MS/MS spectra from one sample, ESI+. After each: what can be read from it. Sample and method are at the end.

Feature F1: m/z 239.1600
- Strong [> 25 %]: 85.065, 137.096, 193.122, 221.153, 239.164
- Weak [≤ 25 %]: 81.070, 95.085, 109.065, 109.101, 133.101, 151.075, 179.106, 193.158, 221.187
By mass alone: 85.065 C5H9O+. RT 538 s.

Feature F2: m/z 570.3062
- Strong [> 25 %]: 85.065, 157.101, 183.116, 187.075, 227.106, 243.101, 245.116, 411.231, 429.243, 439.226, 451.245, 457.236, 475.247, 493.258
Tentative formulas, best first: C32H44NO8+ (96% of fragment height). If C32H44NO8+: assigned ions: 493.258 C30H37O6+, 475.247 C30H35O5+, 457.236 C30H33O4+, 439.226 C30H31O3+, 429.243 C29H33O3+, 411.231 C29H31O2+, 245.116 C15H17O3+, 243.101 C15H15O3+, 227.106 C15H15O2+, 187.075 C12H11O2+, 183.116 C14H15+, 157.101 C12H13+, 85.065 C5H9O+. RT 544 s.

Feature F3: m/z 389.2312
- Strong [> 25 %]: 357.203, 389.231 [precursor]
- Weak [≤ 25 %]: 81.070 [C6H9+], 93.070 [C7H9+], 95.085 [C7H11+], 107.085 [C8H11+], 109.101 [C8H13+], 119.085 [C9H11+], 121.101, 133.101, 145.101, 159.117, 353.211 [C23H29O3+ loss of 2 H2O], 371.219
The ion is C23H33O5+. RT 566 s.

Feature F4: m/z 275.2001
- Strong [> 25 %]: 81.070 [C6H9+], 95.085 [C7H11+], 105.070 [C8H9+], 109.101 [C8H13+], 119.085 [C9H11+], 133.101, 145.101, 147.117 [C11H15+], 159.117, 199.148 [C15H19+ loss of C3H8O2], 229.195 [C17H25+ loss of CH2O2], 257.153, 257.189 [C18H25O+ loss of H2O], 275.200 [precursor]
The ion is C18H27O2+. RT 567 s.

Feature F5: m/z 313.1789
- Strong [> 25 %]: 91.054 [C7H7+], 95.085 [C7H11+], 109.101 [C8H13+], 123.117 [C9H15+], 295.171, 313.179 [precursor]
- Weak [≤ 25 %]: 81.070 [C6H9+], 92.057, 107.085 [C8H11+], 121.101, 169.101 [C13H13+], 229.122 [C15H17O2+ loss of C5H8O], 253.157, 267.173 [C19H23O+ loss of CH2O2]
The ion is C20H25O3+. RT 568 s.

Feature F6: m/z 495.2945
- Strong [> 25 %]: 81.070 [C6H9+], 93.070 [C7H9+], 95.085 [C7H11+], 107.085 [C8H11+], 109.101 [C8H13+], 119.085 [C9H11+], 121.101, 133.101, 135.080, 145.101, 153.091 [C9H13O2+], 159.117, 185.132 [C14H17+], 441.260
The ion is C27H43O8+. RT 571 s.

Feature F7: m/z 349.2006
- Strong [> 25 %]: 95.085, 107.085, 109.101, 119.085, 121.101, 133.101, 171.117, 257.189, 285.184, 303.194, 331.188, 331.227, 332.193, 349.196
Losses from the precursor: CH2O2 to 303.194, CH2O2 + H2O to 285.184. By mass alone: 171.117 C13H15+, 119.085 C9H11+, 109.101 C8H13+, 107.085 C8H11+, 95.085 C7H11+. RT 573 s.

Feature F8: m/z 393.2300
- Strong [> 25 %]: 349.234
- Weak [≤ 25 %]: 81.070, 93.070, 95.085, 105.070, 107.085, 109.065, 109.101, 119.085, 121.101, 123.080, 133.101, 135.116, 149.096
By mass alone: 149.096 C10H13O+, 135.116 C10H15+, 119.085 C9H11+, 109.101 C8H13+, 109.065 C7H9O+, 107.085 C8H11+, 105.070 C8H9+, 95.085 C7H11+, 93.070 C7H9+, 81.070 C6H9+. RT 580 s.

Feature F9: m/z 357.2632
- Strong [> 25 %]: 81.070 [C6H9+], 93.070 [C7H9+], 95.085 [C7H11+], 107.085 [C8H11+], 109.101 [C8H13+], 119.085 [C9H11+], 121.101, 123.117 [C9H15+], 133.101, 139.111 [C9H15O+], 151.111 [C10H15O+], 321.246, 339.195, 339.235
Best ion formula, uncertain: C20H37O5+. RT 582 s.

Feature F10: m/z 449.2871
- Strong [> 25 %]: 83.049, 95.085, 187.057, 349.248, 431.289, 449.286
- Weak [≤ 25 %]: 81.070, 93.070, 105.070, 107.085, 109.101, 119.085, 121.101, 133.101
By mass alone: 119.085 C9H11+, 109.101 C8H13+, 107.085 C8H11+, 105.070 C8H9+, 95.085 C7H11+, 93.070 C7H9+, 83.049 C5H7O+, 81.070 C6H9+. RT 585 s.

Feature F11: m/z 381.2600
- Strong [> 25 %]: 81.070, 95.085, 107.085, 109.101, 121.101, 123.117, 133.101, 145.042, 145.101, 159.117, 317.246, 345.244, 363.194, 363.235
By mass alone: 123.117 C9H15+, 109.101 C8H13+, 107.085 C8H11+, 95.085 C7H11+, 81.070 C6H9+. RT 599 s.

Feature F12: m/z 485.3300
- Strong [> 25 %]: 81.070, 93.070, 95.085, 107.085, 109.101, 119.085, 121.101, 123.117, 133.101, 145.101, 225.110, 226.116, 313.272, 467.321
By mass alone: 123.117 C9H15+, 119.085 C9H11+, 109.101 C8H13+, 107.085 C8H11+, 95.085 C7H11+, 93.070 C7H9+, 81.070 C6H9+. RT 630 s.

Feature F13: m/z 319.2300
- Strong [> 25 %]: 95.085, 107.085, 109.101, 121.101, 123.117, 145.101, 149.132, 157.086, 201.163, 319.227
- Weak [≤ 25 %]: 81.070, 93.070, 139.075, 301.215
Tentative formulas, best first: C17H35O3S+ (91% of fragment height). Top candidate: [M+H]+ of C17H34O3S. If C17H35O3S+: fragments: 201.163 C15H21+, 157.086 C8H13O3+, 149.132 C11H17+, 139.075 C8H11O2+, 123.117 C9H15+, 109.101 C8H13+, 107.085 C8H11+, 95.085 C7H11+, 93.070 C7H9+, 81.070 C6H9+. RT 632 s.

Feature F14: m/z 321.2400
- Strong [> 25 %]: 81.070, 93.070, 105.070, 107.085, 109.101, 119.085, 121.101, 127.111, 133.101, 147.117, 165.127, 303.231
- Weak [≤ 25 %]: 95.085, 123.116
By mass alone: 127.111 C8H15O+, 123.116 C9H15+, 119.085 C9H11+, 109.101 C8H13+, 107.085 C8H11+, 105.070 C8H9+, 95.085 C7H11+, 93.070 C7H9+, 81.070 C6H9+. Tentative formulas, best first: C18H34NaO3+ (91% of fragment height). RT 638 s.

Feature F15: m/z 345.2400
- Strong [> 25 %]: 95.085 [C7H11+], 137.096 [C9H13O+], 327.231, 345.239 [precursor]
- Weak [≤ 25 %]: 81.070 [C6H9+], 93.070 [C7H9+], 107.085 [C8H11+], 109.101 [C8H13+], 119.085 [C9H11+], 121.101, 133.101, 145.101, 147.117 [C11H15+], 159.116
Best ion formula, uncertain: C20H34NaO3+. This ion alone may not settle the call. RT 643 s.

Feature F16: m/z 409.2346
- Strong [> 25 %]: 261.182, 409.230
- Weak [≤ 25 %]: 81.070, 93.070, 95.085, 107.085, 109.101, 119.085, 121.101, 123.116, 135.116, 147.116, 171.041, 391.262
By mass alone: 147.116 C11H15+, 135.116 C10H15+, 123.116 C9H15+, 119.085 C9H11+, 109.101 C8H13+, 107.085 C8H11+, 95.085 C7H11+, 93.070 C7H9+, 81.070 C6H9+. Tentative formulas, best first: C24H34NaO4+ (94% of fragment height). RT 648 s.

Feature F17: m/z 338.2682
- Strong [> 25 %]: 81.070 [C6H9+], 83.085 [C6H11+], 95.085 [C7H11+], 107.085 [C8H11+], 109.101 [C8H13+], 119.085 [C9H11+], 121.101, 123.117 [C9H15+], 125.096 [C8H13O+], 133.101, 145.101, 147.116 [C11H15+], 297.221, 303.231 [C20H31O2+ loss of H2O + NH3]
C20H36NO3+; most likely C20H32O3 as [M+NH4]+. No structure assigned. RT 649 s.

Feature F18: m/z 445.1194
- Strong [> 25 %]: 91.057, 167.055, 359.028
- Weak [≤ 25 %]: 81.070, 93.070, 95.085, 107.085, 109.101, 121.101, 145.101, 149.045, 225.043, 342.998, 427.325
Best ion formula, uncertain: C20H26KN2O5S+. RT 653 s.

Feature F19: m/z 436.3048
- Strong [> 25 %]: 81.070 [C6H9+], 95.085 [C7H11+], 107.085 [C8H11+], 109.101 [C8H13+], 119.085 [C9H11+], 121.101, 125.096 [C8H13O+], 133.101, 154.122 [C9H16NO+], 167.001, 199.132 [C11H19O3+], 227.201 [C14H27O2+], 401.304, 418.275
Best ion formula, uncertain: C25H42NO5+. RT 657 s.

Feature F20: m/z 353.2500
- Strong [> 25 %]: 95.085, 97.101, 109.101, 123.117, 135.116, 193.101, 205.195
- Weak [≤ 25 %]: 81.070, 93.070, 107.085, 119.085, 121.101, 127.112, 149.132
Tentative formulas, best first: C21H37O2S+ (100% of fragment height). If C21H37O2S+: main product ions: 205.195 C15H25+, 149.132 C11H17+, 135.116 C10H15+, 127.112 C8H15O+, 123.117 C9H15+, 119.085 C9H11+, 109.101 C8H13+, 107.085 C8H11+, 97.101 C7H13+, 95.085 C7H11+, 93.070 C7H9+, 81.070 C6H9+. RT 672 s.

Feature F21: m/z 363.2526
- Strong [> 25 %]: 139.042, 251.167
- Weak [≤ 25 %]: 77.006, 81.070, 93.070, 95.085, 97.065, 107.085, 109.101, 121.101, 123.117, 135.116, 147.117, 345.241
Best ion formula, uncertain: C22H35O4+. Some main peaks are unassigned, so the spectrum may be mixed. RT 677 s.

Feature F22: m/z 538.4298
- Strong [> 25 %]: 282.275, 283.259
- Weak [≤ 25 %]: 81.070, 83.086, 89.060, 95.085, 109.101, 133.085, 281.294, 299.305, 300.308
Best ion formula, uncertain: C28H60NO8+. Some main peaks are unassigned, so the spectrum may be mixed. RT 685 s.

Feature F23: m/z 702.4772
- Strong [> 25 %]: 227.200 [C14H27O2+], 461.324
- Weak [≤ 25 %]: 89.059, 91.057, 95.085 [C7H11+], 109.101 [C8H13+], 125.096 [C8H13O+], 299.062, 355.070, 359.027, 443.315, 479.279, 617.406, 635.416 [C36H59O9+ loss of CH9NO2]
[M+NH4]+ of C37H64O11; best candidate, uncertain: Kijimicin, CCC(O)C1(C)CC(C)C(O)(C2CC(C)C(C3(C)CCC(C4CCC5(O4)OC(C(C)C(OC)C(C)C(=O)O)C(C)C(OC)C5C)O3)O2)O1. RT 701 s.
Possible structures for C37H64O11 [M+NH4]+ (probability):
  Kijimicin, CCC(O)C1(C)CC(C)C(O)(C2CC(C)C(C3(C)CCC(C4CCC5(O4)OC(C(C)C(OC)C(C)C(=O)O)C(C)C(OC)C5C)O3)O2)O1: 0.68
  not listed: 0.32

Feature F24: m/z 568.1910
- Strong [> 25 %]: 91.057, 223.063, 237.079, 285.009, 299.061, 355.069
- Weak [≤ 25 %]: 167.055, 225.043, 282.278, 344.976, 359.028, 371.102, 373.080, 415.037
Likely siloxane background ion. RT 705 s.

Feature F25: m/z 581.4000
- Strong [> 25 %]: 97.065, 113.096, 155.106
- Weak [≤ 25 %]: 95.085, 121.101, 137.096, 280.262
By mass alone: 155.106 C9H15O2+, 113.096 C7H13O+, 97.065 C6H9O+, 95.085 C7H11+. Tentative formulas, best first: C28H57N2O10+ (95% of fragment height). RT 733 s.

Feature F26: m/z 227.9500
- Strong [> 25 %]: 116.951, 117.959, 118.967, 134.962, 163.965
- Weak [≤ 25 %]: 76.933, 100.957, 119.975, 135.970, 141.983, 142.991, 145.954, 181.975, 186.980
Likely inorganic or metal-containing ion. RT 785 s.
